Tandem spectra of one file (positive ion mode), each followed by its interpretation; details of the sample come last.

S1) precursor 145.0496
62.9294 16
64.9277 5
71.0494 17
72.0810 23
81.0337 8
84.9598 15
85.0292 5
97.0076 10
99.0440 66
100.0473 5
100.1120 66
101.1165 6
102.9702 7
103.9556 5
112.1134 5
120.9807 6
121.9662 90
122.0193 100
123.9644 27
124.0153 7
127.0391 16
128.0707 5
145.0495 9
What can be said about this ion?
The ion is C6H9O4+. Much of the strong signal is not assigned to this ion. Eluted at 3.5 min.

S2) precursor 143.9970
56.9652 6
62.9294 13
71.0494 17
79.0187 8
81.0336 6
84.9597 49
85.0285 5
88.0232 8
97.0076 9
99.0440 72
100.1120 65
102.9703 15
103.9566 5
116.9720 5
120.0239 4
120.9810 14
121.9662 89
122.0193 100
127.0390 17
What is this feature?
Likely inorganic or metal-containing ion. This scan alone may not settle the call. Eluted at 3.6 min.

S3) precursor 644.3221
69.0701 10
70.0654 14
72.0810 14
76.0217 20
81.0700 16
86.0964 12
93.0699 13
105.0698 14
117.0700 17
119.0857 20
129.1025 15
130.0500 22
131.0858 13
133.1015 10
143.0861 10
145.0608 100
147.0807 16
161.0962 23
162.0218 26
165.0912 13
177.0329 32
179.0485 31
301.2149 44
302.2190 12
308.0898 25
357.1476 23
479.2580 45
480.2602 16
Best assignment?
C30H50N3O10S+; most likely C30H49N3O10S as [M+H]+. No structure assigned. Class: Carboxylic acids and derivatives. Eluted at 3.6 min.
Fragment ions: 69.0701 C5H9+ | 70.0654 C4H8N+ | 72.0810 C4H10N+ | 76.0217 C2H6NS+ | 81.0700 C6H9+ | 86.0964 C5H12N+ | 93.0699 C7H9+ | 105.0698 C8H9+ | 117.0700 C9H9+ | 119.0857 C9H11+ | 129.1025 C6H13N2O+ | 130.0500 C5H8NO3+ | 131.0858 C10H11+ | 133.1015 C10H13+ | 143.0861 C11H11+ | 145.0608 C5H9N2O3+ | 147.0807 C10H11O+ | 161.0962 C11H13O+ | 162.0218 C5H8NO3S+ | 165.0912 C10H13O2+ | 308.0898 C10H18N3O6S+ | 357.1476 C16H25N2O5S+
Chance of each structure for C30H49N3O10S [M+H]+: CCCCCC=CCC(O)C(C=CC(O)CC=CCCCC(=O)O)SCC(NC(=O)CCC(N)C(=O)O)C(=O)NCC(=O)O: 42% | hepoxilin A3-C (14R), CCCCCC(O)C(C=CC(O)CC=CCC=CCCCC(=O)O)SCC(NC(=O)CCC(N)C(=O)O)C(=O)NCC(=O)O: 4% | S-(Prostaglanding A1)-glutathione, CCCCCC(O)C=CC1C(SCC(NC(=O)CCC(N)C(=O)O)C(=O)NCC(=O)O)CC(=O)C1CCCCCCC(=O)O: 4% | 11,12-dihydro-(12R)-hydroxyleukotriene C4, CCCCCC=CCC(O)CC=CC=CC(SCC(NC(=O)CCC(N)C(=O)O)C(=O)NCC(=O)O)C(O)CCCC(=O)O: 4% | other: 46%

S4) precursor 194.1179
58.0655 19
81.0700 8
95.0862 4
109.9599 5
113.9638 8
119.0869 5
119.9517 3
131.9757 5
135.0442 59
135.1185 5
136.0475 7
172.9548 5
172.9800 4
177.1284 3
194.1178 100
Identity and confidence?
C11H16NO2+; most likely C11H15NO2 as [M+H]+. No structure assigned. This scan alone may not settle the call. Eluted at 3.6 min.
Fragment ions: 58.0655 C3H8N+ | 81.0700 C6H9+ | 95.0862 C7H11+ | 135.0442 C8H7O2+ | 194.1178 C11H16NO2+ (precursor)

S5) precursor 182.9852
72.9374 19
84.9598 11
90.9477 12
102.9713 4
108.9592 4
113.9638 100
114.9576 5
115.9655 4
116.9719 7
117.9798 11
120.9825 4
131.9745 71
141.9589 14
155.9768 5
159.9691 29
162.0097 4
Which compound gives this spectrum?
Likely inorganic or metal-containing ion. Eluted at 3.6 min.

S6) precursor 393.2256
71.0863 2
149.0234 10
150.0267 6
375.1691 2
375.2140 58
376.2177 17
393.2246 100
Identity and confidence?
Tentatively 6-keto-PGF1a, CCCCCC(O)C=CC1C(O)CC(O)C1CC(=O)CCCCC(=O)O (C20H34O6, [M+Na]+). Class: Fatty Acyls. Eluted at 3.6 min.
Fragment ions: 71.0863 C5H11+ | 149.0234 C8H5O3+ | 375.2140 C20H32NaO5+ | 393.2246 C20H34NaO6+ (precursor)
Chance of each structure for C20H34O6 [M+Na]+: 6-keto-PGF1a, CCCCCC(O)C=CC1C(O)CC(O)C1CC(=O)CCCCC(=O)O: 62% | TXB2, CCCCCC(O)C=CC1OC(O)CC(O)C1CC=CCCCC(=O)O: 12% | 19R-Hydroxy-PGE1, CC(O)CCCC(O)C=CC1C(O)CC(=O)C1CCCCCCC(=O)O: 6% | other: 20%

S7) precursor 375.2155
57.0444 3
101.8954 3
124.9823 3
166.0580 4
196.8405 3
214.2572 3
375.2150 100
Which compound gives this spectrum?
Tentative composition C22H31O5+. This scan alone may not settle the call. Eluted at 3.7 min.

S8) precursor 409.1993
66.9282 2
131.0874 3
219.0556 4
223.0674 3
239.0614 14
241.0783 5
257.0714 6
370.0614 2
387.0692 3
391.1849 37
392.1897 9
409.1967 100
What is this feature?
Tentative composition C23H30NaO5+. This scan alone may not settle the call. Eluted at 3.7 min.

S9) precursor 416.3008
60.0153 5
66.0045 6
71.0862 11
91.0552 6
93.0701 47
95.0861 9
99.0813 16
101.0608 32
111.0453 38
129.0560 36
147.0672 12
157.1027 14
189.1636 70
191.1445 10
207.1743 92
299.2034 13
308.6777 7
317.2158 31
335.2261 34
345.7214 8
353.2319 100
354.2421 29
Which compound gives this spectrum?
C22H42NO6+; most likely C22H38O6 as [M+NH4]+. No structure assigned. Eluted at 3.7 min.
Fragment ions: 71.0862 C5H11+ | 91.0552 C7H7+ | 93.0701 C7H9+ | 95.0861 C7H11+ | 99.0813 C6H11O+ | 189.1636 C14H21+ | 207.1743 C14H23O+ | 353.2319 C20H33O5+ | 354.2421 C20H34O5+•
Chance of each structure for C22H38O6 [M+NH4]+: CCCCCC(=O)CCC1C(O)CC(O)C1CC(=O)CCCCC(=O)OCC (in silico): 6% | CCCCCC(=O)CCC1C(OCC)CC(O)C1CC(=O)CCCCC(=O)O (in silico): 4% | other: 90%

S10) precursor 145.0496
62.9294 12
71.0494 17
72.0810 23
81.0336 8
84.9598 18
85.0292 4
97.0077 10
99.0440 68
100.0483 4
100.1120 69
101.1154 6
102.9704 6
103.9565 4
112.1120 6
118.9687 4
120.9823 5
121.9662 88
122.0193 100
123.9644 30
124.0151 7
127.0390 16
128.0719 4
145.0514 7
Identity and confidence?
The ion is C6H9O4+. Much of the strong signal is not assigned to this ion. Eluted at 3.7 min.

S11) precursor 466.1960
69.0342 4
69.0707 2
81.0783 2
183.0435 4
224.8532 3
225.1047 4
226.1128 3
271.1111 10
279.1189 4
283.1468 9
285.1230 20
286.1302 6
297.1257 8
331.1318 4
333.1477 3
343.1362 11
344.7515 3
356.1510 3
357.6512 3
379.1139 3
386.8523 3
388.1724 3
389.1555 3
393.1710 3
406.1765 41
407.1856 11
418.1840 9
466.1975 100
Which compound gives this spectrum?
C25H28N3O6+; most likely C25H27N3O6 as [M+H]+. No structure assigned. Class: Tetrapyrroles and derivatives. Eluted at 3.7 min.
Fragment ions: 69.0342 C4H5O+ | 69.0707 C5H9+ | 183.0435 C12H7O2+ | 271.1111 C20H15O+ | 283.1468 C22H19+ | 285.1230 C16H17N2O3+ | 286.1302 C13H20NO6+ | 297.1257 C20H15N3+• | 333.1477 C22H21O3+ | 356.1510 C20H22NO5+ | 393.1710 C24H25O5+ | 406.1765 C23H24N3O4+ | 466.1975 C25H28N3O6+ (precursor)
Chance of each structure for C25H27N3O6 [M+H]+: C=CC1=C(C)C(=Cc2[nH]c(C=C3NC(=O)C(C)=C3CCC(=O)O)c(CCC(=O)O)c2C)NC1=O: 30% | Uroerythrin, C=CC1=C(C)C(=O)N=C1C=c1[nH]c(=Cc2[nH]c(O)c(C)c2CCC(=O)O)c(CCC(=O)O)c1C: 30% | other: 40%

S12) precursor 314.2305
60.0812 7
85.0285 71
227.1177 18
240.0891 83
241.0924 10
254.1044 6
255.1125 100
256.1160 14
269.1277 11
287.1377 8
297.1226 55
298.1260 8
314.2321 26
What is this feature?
Tentative composition C17H32NO4+. This scan alone may not settle the call. Much of the strong signal is not assigned to this ion. Eluted at 3.8 min.

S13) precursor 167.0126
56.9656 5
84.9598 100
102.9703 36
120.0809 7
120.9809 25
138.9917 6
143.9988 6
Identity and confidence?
Likely inorganic or metal-containing ion. Eluted at 3.8 min.

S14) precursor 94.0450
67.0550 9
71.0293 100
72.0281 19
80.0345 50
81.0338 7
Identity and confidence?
Formula: undetermined. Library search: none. Eluted at 3.8 min.

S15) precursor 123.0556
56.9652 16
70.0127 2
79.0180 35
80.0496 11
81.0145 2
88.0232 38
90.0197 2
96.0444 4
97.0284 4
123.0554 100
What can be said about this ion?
C6H7N2O+; most likely C6H6N2O as [M+H]+. No structure assigned. Eluted at 3.8 min.

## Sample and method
Sample origin: Mus musculus
Mass spectrometer: Q-Exactive
Preparation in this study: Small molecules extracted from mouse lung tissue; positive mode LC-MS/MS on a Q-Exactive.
This injection: method: positive mode LC-MS/MS, Q-Exactive; time: 4 weeks; medium: high-fat diet; latitude and longitude as deposited: 32.84 N, 117.26 W; treatment: intermittent hypoxia/hypercapnia (IHH); setting: In chamber; genotype: LDLR knockout; material: lung tissue
Data set: Mouse Lung Tissue Extract
Tags: Mouse, Lung
